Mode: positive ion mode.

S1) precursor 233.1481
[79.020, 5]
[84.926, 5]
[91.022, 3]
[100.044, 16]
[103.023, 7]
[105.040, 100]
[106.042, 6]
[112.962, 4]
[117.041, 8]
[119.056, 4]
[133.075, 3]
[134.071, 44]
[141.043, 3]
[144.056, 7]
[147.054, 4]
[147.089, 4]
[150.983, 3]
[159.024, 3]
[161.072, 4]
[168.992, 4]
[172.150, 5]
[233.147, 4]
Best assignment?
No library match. Formula: undetermined. Retention time: 21 s.

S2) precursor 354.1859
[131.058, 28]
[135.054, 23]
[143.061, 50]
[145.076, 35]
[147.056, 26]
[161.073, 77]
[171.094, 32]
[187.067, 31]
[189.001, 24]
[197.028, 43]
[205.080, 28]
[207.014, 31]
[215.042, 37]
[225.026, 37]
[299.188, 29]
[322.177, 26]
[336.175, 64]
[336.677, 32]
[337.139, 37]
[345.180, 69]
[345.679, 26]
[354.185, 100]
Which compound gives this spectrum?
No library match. Formula: undetermined. Precursor loses H2O to 336.175. Small ions: 143.061 C9H7N2+. Retention time: 137 s.

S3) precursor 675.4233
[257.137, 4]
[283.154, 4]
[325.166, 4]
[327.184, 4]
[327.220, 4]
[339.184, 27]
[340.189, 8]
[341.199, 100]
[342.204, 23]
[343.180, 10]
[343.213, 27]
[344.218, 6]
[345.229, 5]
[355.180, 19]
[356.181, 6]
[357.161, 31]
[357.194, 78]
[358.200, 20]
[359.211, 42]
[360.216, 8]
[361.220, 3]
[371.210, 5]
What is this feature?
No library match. Candidate ion formulas, none certain: C37H59N2O9+, score 0.12. Retention time: 259 s.

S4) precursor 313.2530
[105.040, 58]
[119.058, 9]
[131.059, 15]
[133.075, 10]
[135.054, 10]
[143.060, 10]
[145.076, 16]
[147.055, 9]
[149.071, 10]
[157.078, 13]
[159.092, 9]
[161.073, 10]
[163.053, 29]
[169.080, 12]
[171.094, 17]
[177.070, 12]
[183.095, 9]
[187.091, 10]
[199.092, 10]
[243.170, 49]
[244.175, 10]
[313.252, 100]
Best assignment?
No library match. Formula: undetermined. Retention time: 260 s.

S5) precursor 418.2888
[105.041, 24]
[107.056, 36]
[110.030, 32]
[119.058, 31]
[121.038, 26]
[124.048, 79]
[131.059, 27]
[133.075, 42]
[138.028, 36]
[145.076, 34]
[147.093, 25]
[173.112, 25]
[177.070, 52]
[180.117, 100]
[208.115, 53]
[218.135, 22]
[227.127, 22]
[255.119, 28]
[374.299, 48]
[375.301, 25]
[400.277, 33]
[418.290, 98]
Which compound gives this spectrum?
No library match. Formula: undetermined. Precursor loses H2O to 400.277, CO2 to 374.299. Retention time: 361 s.

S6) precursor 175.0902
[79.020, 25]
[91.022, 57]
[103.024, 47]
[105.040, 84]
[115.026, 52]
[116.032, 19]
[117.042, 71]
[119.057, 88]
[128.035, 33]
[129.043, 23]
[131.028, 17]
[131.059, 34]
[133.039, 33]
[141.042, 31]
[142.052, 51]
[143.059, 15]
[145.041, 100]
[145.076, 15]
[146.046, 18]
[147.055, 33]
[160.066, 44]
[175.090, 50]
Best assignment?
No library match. Formula: undetermined. Retention time: 406 s.

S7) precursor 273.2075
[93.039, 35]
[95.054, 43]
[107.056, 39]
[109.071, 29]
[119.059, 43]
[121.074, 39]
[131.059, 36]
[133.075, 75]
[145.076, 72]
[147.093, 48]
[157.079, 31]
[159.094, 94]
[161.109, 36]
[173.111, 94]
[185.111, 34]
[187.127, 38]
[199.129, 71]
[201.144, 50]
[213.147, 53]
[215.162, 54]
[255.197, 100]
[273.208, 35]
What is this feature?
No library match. Formula: undetermined. Precursor loses H2O to 255.197. Retention time: 406 s.

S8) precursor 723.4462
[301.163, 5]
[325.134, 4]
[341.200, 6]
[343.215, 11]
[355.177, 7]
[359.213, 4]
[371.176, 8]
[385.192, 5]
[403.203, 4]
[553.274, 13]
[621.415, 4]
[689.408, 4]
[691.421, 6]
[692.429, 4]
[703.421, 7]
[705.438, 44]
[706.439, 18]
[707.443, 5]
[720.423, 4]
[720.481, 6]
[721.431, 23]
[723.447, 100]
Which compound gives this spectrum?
Tentative composition C41H64NaO9+. Retention time: 462 s.

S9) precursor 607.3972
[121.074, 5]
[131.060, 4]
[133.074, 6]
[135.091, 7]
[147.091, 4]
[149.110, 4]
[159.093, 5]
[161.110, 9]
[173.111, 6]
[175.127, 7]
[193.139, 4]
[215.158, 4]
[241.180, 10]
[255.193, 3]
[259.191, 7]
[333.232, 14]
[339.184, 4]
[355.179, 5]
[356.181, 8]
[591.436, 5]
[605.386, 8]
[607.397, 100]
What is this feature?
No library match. Formula: undetermined. Small ions: 147.091 C9H11N2+, 135.091 C8H11N2+. Retention time: 477 s.

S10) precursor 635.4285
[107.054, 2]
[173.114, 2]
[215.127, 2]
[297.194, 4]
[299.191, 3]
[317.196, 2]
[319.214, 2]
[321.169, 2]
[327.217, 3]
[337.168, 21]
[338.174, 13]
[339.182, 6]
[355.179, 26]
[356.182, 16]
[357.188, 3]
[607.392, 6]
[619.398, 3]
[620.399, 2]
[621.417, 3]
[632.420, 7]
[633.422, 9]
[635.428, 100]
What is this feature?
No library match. Formula: undetermined. Retention time: 508 s.

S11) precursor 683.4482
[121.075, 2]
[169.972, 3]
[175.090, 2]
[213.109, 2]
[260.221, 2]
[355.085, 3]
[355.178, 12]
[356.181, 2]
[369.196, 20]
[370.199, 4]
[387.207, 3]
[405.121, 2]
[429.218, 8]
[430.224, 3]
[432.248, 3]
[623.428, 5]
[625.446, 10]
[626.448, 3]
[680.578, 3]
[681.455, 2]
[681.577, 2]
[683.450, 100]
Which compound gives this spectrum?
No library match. Formula: undetermined. Retention time: 536 s.

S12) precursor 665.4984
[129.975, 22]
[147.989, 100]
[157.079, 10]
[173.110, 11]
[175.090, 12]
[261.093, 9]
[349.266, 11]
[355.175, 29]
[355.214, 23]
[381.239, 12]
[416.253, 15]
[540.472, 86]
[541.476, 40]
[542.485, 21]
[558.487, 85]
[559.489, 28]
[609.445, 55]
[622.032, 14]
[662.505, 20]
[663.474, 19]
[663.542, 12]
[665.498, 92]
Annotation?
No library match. Formula: undetermined. Retention time: 580 s.

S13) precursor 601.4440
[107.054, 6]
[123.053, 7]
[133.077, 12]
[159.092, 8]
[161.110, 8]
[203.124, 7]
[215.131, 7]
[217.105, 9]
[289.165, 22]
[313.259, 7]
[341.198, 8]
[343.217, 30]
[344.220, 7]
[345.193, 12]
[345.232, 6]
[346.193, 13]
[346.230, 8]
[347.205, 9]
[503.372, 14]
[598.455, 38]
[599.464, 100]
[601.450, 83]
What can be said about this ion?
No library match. Formula: undetermined. Small ions: 133.077 C8H9N2+. Retention time: 584 s.

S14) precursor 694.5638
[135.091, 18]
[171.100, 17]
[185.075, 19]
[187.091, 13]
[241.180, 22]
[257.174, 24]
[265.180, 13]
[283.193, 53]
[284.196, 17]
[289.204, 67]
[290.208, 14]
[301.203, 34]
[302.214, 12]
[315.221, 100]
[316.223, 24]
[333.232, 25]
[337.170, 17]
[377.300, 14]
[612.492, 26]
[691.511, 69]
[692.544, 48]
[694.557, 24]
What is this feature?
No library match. Formula: undetermined. Small ions: 135.091 C8H11N2+. Retention time: 600 s.

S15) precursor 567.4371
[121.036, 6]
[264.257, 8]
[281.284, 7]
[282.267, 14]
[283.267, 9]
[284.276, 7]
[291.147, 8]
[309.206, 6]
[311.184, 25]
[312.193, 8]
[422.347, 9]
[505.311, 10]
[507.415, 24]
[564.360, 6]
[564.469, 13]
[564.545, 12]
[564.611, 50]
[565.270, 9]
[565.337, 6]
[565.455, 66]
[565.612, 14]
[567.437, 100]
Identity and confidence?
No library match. Formula: undetermined. Precursor loses C2H4O2 to 507.415. Retention time: 672 s.

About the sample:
Sample origin: Sarcophyton trocheliophorum
Mass spectrometer: maXis
Preparation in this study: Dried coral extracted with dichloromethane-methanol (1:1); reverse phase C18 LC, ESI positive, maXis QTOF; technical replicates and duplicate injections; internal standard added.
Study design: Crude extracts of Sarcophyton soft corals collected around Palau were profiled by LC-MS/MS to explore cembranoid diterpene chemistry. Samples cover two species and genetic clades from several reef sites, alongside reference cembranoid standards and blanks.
Run details: setting: KB Channel; latitude and longitude as deposited: 7.31 N, 134.52 E; method: C18 reverse phase, ESI positive, maXis; extract: dichloromethane-methanol (1:1); material: soft coral crude extract
Data set: Sarcophyton coral samples from Palau
